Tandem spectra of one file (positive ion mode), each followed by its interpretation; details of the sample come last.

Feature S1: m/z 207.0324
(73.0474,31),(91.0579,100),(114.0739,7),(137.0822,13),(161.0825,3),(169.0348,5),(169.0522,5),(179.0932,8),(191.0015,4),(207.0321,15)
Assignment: Likely metal adduct ion. Retention time: 900 s.

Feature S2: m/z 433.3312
(57.0706,52) = C4H9+,(71.0862,100) = C5H11+,(85.1017,58) = C6H13+,(149.0232,86) = C8H5O3+,(166.0500,4),(224.2645,6),(301.2345,4),(429.2354,5)
Assignment: C27H45O4+; most likely C27H44O4 as [M+H]+. No structure assigned. Class: Benzene and substituted derivatives. Retention time: 907 s.
Ranked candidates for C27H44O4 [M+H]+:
CC(C)CCCCCCCOC(=O)c1ccccc1C(=O)OCCCCCCC(C)C 0.14
2-O-decyl 1-O-nonyl benzene-1,2-dicarboxylate, CCCCCCCCCCOC(=O)c1ccccc1C(=O)OCCCCCCCCC 0.09
none of these 0.77

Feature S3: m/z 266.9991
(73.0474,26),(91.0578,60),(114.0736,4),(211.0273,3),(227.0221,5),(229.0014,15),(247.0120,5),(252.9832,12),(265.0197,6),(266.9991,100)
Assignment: Likely metal adduct ion. Retention time: 919 s.

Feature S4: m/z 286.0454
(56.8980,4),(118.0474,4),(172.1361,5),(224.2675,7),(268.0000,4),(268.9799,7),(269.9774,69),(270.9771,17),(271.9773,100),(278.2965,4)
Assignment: Likely inorganic or metal-containing ion. This scan alone may not settle the call. Retention time: 921 s.

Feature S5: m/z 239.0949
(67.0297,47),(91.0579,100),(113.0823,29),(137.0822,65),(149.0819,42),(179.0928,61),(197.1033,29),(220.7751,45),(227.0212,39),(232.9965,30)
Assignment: Low-mass fragments fit 149.0819 C7H9N4+, 137.0822 C6H9N4+, 113.0823 C4H9N4+. No confident formula. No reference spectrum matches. Retention time: 932 s.

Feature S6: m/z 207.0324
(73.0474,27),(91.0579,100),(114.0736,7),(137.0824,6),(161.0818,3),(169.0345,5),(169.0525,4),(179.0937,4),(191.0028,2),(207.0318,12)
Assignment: Likely metal adduct ion. Retention time: 935 s.

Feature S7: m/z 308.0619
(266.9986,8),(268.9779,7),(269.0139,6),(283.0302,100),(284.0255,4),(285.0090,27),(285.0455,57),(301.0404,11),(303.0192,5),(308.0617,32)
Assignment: Likely metal adduct ion. Retention time: 952 s.

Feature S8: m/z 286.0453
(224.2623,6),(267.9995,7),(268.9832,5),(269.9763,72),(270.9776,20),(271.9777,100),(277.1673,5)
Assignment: Likely inorganic or metal-containing ion. This scan alone may not settle the call. Retention time: 955 s.

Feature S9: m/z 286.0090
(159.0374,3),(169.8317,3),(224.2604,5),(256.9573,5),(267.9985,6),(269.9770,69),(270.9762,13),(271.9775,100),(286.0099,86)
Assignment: Likely inorganic or metal-containing ion. This scan alone may not settle the call. Retention time: 959 s.

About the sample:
Instrument: Q Exactive HF
Study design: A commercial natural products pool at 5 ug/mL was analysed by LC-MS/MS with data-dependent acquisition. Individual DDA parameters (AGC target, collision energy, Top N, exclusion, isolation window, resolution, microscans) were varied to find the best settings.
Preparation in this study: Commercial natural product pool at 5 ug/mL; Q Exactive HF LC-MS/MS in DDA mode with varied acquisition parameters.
Material: commercial natural products pool
Dose: 5 ug/mL
Method: DDA, AGC target 1E6
Project: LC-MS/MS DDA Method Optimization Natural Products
